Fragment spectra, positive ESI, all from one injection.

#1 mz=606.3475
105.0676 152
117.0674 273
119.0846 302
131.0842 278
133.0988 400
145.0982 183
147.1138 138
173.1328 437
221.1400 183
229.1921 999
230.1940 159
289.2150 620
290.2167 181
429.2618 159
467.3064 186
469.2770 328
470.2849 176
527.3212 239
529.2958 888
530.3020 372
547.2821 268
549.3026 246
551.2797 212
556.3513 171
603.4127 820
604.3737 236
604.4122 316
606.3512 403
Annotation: Ion formula probably C29H52NO12+. A better scan would help confirm this. Some main peaks are unassigned, so the spectrum may be mixed. RT 6.0 min.

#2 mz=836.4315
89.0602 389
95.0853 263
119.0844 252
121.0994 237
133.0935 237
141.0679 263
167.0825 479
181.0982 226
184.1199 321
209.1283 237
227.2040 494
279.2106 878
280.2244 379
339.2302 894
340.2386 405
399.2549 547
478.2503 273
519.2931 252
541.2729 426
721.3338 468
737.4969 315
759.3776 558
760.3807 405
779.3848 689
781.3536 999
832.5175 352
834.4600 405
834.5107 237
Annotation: Ion formula probably C39H66NO18+. A better scan would help confirm this. RT 6.0 min.

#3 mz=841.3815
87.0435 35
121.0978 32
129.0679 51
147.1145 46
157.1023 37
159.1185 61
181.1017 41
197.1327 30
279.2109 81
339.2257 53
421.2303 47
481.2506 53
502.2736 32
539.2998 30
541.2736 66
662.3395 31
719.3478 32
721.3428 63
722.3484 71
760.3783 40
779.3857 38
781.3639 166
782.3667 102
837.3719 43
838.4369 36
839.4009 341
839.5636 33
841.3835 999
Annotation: Ion formula probably C39H62NaO18+. Another ion of the same compound would help confirm this. Confidence 0.75. RT 6.0 min.
Peaks: 87.0435 C4H7O2+; 181.1017 C14H13+; 197.1327 C15H17+; 279.2109 C21H27+; 541.2736 C29H42NaO8+; 779.3857 C38H60NaO15+ (CH2O3 lost); 841.3835 C39H62NaO18+ precursor

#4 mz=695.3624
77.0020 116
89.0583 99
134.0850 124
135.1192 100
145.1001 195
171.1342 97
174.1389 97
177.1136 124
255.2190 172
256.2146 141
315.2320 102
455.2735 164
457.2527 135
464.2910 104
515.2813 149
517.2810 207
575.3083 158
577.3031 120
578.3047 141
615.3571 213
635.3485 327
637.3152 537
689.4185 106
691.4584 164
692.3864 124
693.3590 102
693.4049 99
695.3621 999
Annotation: Ion formula probably C36H55O13+. A better scan would help confirm this. RT 6.0 min.

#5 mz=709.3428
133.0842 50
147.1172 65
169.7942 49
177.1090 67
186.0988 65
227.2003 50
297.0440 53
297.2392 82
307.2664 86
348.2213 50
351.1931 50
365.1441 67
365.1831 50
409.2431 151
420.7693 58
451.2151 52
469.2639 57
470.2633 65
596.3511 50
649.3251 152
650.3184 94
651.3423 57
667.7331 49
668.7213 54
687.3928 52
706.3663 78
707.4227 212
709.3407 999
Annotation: Ion formula probably C34H54NaO14+. A better scan would help confirm this. RT 6.0 min.

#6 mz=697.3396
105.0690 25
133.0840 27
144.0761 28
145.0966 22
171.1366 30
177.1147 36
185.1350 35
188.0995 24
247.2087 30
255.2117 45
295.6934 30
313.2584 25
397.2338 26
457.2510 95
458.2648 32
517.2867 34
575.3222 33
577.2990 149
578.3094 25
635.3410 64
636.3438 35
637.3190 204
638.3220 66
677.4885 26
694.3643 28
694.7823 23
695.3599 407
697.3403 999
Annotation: Ion formula probably C33H54NaO14+. A better scan would help confirm this. RT 6.0 min.

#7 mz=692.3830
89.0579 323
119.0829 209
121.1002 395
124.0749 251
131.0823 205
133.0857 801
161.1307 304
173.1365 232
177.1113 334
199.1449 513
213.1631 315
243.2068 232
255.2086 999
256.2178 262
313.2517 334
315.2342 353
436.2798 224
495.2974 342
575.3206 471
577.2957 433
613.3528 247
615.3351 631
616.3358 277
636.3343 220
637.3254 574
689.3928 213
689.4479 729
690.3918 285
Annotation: Ion formula probably C33H58NO14+. A better scan would help confirm this. RT 6.1 min.

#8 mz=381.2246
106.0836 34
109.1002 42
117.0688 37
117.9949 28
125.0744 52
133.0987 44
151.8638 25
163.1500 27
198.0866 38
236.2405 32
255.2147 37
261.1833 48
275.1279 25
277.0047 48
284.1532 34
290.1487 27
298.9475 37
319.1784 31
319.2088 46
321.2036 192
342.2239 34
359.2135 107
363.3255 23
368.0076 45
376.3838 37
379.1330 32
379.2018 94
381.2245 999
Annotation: Ion formula probably C19H34NaO6+. RT 6.1 min.

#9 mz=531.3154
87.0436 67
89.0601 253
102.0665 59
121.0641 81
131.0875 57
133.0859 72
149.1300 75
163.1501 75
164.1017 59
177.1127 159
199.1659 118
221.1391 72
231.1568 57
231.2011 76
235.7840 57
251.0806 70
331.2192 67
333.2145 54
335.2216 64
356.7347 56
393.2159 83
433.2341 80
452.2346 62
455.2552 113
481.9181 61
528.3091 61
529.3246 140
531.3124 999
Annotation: Ion formula probably C27H47O10+. A better scan would help confirm this. RT 6.1 min.

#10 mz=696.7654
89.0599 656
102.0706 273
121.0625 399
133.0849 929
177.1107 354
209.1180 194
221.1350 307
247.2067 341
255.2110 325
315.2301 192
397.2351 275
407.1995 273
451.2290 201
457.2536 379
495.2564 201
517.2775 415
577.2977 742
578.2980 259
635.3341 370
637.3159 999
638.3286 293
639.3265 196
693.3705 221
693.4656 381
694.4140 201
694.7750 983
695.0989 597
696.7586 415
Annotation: Low-mass fragments fit 89.0599 C4H9O2+. Often a marker: 89.0599 (polyethylene glycol unit); isomers are possible. RT 6.1 min.

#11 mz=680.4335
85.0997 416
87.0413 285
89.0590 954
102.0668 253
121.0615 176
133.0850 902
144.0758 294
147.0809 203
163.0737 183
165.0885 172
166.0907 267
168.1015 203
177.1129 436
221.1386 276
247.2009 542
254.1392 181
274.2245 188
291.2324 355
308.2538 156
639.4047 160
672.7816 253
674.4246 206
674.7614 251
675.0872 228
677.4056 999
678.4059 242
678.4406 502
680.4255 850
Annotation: Low-mass fragments fit 144.0758 C5H10N3O2+, 89.0590 C4H9O2+. Often a marker: 89.0590 (polyethylene glycol unit); isomers are possible. RT 6.1 min.

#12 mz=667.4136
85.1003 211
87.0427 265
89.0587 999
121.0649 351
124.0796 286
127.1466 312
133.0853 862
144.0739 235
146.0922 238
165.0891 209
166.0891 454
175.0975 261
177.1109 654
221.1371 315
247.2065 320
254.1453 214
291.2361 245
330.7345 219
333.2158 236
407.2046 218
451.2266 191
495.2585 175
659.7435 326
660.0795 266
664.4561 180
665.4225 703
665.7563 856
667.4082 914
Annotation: Low-mass fragments fit 121.0649 C8H9O+, 89.0587 C4H9O2+, 85.1003 C6H13+. Often a marker: 89.0587 (polyethylene glycol unit); isomers are possible. RT 6.1 min.

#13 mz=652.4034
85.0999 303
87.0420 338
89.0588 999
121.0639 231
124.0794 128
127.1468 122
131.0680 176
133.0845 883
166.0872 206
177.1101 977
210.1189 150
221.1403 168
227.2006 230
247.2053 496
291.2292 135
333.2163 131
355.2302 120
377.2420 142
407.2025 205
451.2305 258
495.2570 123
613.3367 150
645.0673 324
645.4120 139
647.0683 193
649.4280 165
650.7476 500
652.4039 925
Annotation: Ion formula probably C35H58NO10+. This spectrum alone may not be enough to confirm it. RT 6.1 min.

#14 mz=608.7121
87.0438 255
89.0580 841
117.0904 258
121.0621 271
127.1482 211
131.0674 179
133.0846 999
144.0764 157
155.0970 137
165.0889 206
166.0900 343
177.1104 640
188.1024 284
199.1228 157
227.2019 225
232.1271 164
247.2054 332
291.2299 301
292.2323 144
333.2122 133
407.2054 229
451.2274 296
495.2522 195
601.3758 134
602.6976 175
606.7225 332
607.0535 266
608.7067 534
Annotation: Low-mass fragments fit 127.1482 C9H19+, 87.0438 C4H7O2+. RT 6.1 min.

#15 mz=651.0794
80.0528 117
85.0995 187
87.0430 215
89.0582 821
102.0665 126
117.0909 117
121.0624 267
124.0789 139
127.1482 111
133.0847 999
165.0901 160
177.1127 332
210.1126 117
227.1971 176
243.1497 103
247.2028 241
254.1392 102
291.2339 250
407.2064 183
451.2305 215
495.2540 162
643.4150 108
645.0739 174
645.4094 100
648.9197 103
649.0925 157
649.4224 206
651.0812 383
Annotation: Low-mass fragments fit 127.1482 C9H19+, 87.0430 C4H7O2+. RT 6.1 min.

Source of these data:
Sample origin: Homo sapiens
Mass spectrometer: maXis impact HD
Study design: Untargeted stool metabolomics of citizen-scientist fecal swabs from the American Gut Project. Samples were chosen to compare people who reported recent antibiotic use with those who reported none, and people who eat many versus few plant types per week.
Material: stool (fecal swab)
Extract: 90% ethanol-water
Method: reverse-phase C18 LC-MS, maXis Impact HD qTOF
Study: American Gut Phase 1 - Metabolomics
MassIVE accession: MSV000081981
